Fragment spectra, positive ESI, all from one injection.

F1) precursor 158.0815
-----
70.0655/112 "C4H8N+ (C3H4O3 lost)"
84.0446/103 "C4H6NO+ (C3H6O2 lost)"
98.0603/301 "C5H8NO+ (C2H4O2 lost)"
100.0759/999 "C5H10NO+ (C2H2O2 lost)"
112.0760/408 "C6H10NO+ (CH2O2 lost)"
113.9640/226
128.9512/135
140.0711/206 "C7H10NO2+ (H2O lost)"
142.1231/519
158.0814/541 "C7H12NO3+ precursor"
-----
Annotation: Ion C7H12NO3+, likely [M+H]+ of C7H11NO3; structure open. (p = 0.79). Observed at 0.6 min.
Chance of each structure for C7H11NO3 [M+H]+: N-acetylproline, CC(=O)N1CCCC1C(=O)O (0.14) | something else (0.86)

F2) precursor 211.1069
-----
98.0215/253
126.0553/195 "C6H8NO2+ (C4H7NO lost)"
140.0711/250 "C7H10NO2+ (C3H5NO lost)"
147.0921/279 "C9H11N2+ (CH2O2 + H2O lost)"
165.1027/169 "C9H13N2O+ (CH2O2 lost)"
175.0870/339 "C10H11N2O+ (2 H2O lost)"
193.0979/453 "C10H13N2O2+ (H2O lost)"
193.9307/226
195.1137/197
211.1075/999 "C10H15N2O3+ precursor"
-----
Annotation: Ion formula probably C10H15N2O3+. This scan alone may not settle the call. (p = 0.70). Observed at 0.6 min.

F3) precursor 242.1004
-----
84.0446/402 "C4H6NO+"
86.0966/568 "C5H12N+"
112.0371/100 "C3H7NNaO2+"
129.0663/219
132.1024/279 "C6H14NO2+"
153.0525/83 "C6H10NaO3+ (C3H7NO2 lost)"
197.1292/515
224.0899/104 "C9H15NNaO4+ (H2O lost)"
225.1601/73
242.1003/999 "C9H17NNaO5+ precursor"
-----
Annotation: [M+Na]+ of C9H17NO5; best candidate, uncertain: pantothenic acid, CC(C)(CO)C(O)C(=O)NCCC(=O)O. (p = 0.60). Observed at 0.6 min.
Chance of each structure for C9H17NO5 [M+Na]+: pantothenic acid, CC(C)(CO)C(O)C(=O)NCCC(=O)O (0.60) | something else (0.40)

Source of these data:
Species: Homo sapiens
Acquired on: Q Exactive
Run details: method: Q Exactive, C18 reverse phase, positive mode; material: feces; treatment: omnivore diet; extract: methanol-water (1:1); material form: aqueous
Study: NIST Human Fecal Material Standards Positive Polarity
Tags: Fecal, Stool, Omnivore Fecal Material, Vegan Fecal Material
